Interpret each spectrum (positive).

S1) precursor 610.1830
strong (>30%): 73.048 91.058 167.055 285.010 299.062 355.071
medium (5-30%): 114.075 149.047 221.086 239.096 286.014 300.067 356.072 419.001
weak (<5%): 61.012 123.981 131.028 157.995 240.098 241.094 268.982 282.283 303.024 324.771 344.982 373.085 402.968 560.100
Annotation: Likely siloxane background ion. Estimated probability 0.95. RT 719 s.

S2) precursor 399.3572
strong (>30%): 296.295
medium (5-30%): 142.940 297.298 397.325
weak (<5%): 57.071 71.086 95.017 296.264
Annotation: [M+H]+ of C23H46N2O3; a weak lead is pendecamaine, CCCCCCCCCCCCCCCC(=O)NCCC[N+](C)(C)CC(=O)[O-] or something close to it. Likely class: Carboxylic acids and derivatives. Estimated probability 0.69. RT 718 s.
Fragment ions: 296.295: C19H38NO+
Candidates for C23H46N2O3 [M+H]+, with the chance of each: pendecamaine, CCCCCCCCCCCCCCCC(=O)NCCC[N+](C)(C)CC(=O)[O-], p=0.69; not listed, p=0.31

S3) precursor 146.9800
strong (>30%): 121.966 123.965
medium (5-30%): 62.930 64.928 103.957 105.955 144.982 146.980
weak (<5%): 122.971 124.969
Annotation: Likely inorganic or metal-containing ion. Estimated probability 0.80. RT 720 s.

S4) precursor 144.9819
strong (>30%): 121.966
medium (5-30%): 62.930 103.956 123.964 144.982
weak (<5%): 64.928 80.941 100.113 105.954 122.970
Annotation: Likely inorganic or metal-containing ion. Estimated probability 0.80. RT 719 s.

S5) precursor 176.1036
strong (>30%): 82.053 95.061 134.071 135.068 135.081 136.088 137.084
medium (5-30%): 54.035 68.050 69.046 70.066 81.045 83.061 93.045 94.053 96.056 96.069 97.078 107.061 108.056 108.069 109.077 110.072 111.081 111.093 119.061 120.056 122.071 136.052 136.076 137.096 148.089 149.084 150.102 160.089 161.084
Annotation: Mass differences fit 3 H2O to 122.071. Small ions: 111.093 C6H11N2+, 109.077 C6H9N2+, 97.078 C5H9N2+, 83.061 C4H7N2+, 70.066 C4H8N+, 69.046 C3H5N2+, 68.050 C4H6N+, 54.035 C3H4N+. RT 721 s.

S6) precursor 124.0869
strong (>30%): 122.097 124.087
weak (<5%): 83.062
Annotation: Composition C6H10N3+; not identified further. This scan alone may not settle the call. RT 717 s.

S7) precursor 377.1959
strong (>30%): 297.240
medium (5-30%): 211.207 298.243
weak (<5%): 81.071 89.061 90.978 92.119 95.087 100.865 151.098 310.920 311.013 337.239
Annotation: C16H34NaO6S+; most likely C16H34O6S as [M+Na]+. No structure assigned. Estimated probability 0.86. RT 718 s.
Fragment ions: 89.061: C4H9O2+; 211.207: C14H27O+; 297.240: C16H34NaO3+
Candidates for C16H34O6S [M+Na]+, with the chance of each: 2-(2-dodecoxyethoxy)ethyl hydrogen sulfate, CCCCCCCCCCCCOCCOCCOS(=O)(=O)O, p=0.46; not listed, p=0.54

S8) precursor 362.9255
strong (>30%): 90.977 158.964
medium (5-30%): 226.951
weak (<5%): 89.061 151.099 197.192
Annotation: Likely salt cluster ion: C5H5O10Na6+. Estimated probability 0.94. RT 719 s.

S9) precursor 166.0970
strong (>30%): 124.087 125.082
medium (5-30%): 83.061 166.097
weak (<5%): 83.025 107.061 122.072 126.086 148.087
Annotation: Composition C8H12N3O+; not identified further. This scan alone may not settle the call. RT 722 s.

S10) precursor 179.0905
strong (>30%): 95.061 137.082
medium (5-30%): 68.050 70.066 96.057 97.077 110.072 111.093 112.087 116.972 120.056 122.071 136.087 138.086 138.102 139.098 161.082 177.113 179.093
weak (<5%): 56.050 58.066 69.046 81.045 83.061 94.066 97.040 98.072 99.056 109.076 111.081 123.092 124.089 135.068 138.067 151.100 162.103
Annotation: C8H11N4O+; most likely C8H10N4O as [M+H]+. No structure assigned. Estimated probability 0.81. RT 720 s.
Fragment ions: 68.050: C4H6N+; 69.046: C3H5N2+; 70.066: C4H8N+; 95.061: C5H7N2+; 97.040: C4H5N2O+; 97.077: C5H9N2+; 98.072: C4H8N3+; 109.076: C6H9N2+; 110.072: C5H8N3+; 111.093: C6H11N2+; 112.087: C5H10N3+; 120.056: C6H6N3+; 122.071: C6H8N3+; 136.087: C7H10N3+; 137.082: C6H9N4+; 138.067: C6H8N3O+; 161.082: C8H9N4+; 179.093: C8H11N4O+ precursor

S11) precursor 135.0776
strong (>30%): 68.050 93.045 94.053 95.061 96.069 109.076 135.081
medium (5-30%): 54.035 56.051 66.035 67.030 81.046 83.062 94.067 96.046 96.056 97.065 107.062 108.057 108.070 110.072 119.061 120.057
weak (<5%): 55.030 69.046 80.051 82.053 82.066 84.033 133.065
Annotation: Small ions: 83.062 C4H7N2+, 68.050 C4H6N+, 56.051 C3H6N+. RT 721 s.

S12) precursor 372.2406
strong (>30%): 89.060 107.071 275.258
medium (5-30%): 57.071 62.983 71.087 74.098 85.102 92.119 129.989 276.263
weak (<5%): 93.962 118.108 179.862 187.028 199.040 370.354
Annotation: [M+NH4]+ of C16H34O6S; a weak lead is 2-(2-dodecoxyethoxy)ethyl hydrogen sulfate, CCCCCCCCCCCCOCCOCCOS(=O)(=O)O or something close to it. Estimated probability 0.63. RT 718 s.
Fragment ions: 57.071: C4H9+; 71.087: C5H11+; 85.102: C6H13+; 89.060: C4H9O2+; 107.071: C4H11O3+; 187.028: C4H11O6S+; 275.258: C16H35O3+
Candidates for C16H34O6S [M+NH4]+, with the chance of each: 2-(2-dodecoxyethoxy)ethyl hydrogen sulfate, CCCCCCCCCCCCOCCOCCOS(=O)(=O)O, p=0.63; not listed, p=0.37

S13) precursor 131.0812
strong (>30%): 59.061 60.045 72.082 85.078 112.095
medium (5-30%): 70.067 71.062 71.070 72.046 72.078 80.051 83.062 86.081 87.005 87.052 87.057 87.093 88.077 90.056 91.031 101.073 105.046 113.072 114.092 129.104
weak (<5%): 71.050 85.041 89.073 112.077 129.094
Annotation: C5H11N2O2+; most likely C5H10N2O2 as [M+H]+. No structure assigned. Estimated probability 0.85. RT 721 s.
Fragment ions: 59.061: C2H7N2+; 60.045: C2H6NO+; 70.067: C4H8N+; 71.062: C3H7N2+; 72.046: C3H6NO+; 72.082: C4H10N+; 83.062: C4H7N2+; 85.078: C4H9N2+; 87.057: C3H7N2O+; 87.093: C4H11N2+; 88.077: C4H10NO+; 90.056: C3H8NO2+; 101.073: C4H9N2O+; 113.072: C5H9N2O+

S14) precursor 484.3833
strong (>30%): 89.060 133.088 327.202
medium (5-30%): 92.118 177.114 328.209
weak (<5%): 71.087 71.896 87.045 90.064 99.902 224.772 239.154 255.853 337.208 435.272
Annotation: C24H54NO8+; most likely C24H50O8 as [M+NH4]+. No structure assigned. Likely class: Organooxygen compounds. Estimated probability 0.81. RT 719 s.
Fragment ions: 89.060: C4H9O2+; 133.088: C6H13O3+; 177.114: C8H17O4+; 327.202: C14H31O8+
Candidates for C24H50O8 [M+NH4]+, with the chance of each: CCCCCCCCC(C)OCCOCCOCCOCCOCCOCCOCCO (in silico), p=0.07; CCCCCCCCCCOCCOCCOCCOCCOCCOCCOCCO, p=0.05; CCCCCCC(CCC)OCCOCCOCCOCCOCCOCCOCCO, p=0.05; CCCCCC(CCCC)OCCOCCOCCOCCOCCOCCOCCO, p=0.04; CCCCCCCC(CC)OCCOCCOCCOCCOCCOCCOCCO (in silico), p=0.03; not listed, p=0.76

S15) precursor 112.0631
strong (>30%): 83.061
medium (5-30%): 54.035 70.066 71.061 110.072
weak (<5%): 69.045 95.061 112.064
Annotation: Small ions: 83.061 C4H7N2+, 71.061 C3H7N2+, 70.066 C4H8N+, 54.035 C3H4N+. RT 722 s.

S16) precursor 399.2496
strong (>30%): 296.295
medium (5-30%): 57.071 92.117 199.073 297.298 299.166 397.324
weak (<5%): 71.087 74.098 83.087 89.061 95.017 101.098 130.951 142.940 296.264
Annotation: Composition C18H40O7P+; not identified further. RT 719 s.

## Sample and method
Organism listed for the study: Law enforcement seizures, Powder
Study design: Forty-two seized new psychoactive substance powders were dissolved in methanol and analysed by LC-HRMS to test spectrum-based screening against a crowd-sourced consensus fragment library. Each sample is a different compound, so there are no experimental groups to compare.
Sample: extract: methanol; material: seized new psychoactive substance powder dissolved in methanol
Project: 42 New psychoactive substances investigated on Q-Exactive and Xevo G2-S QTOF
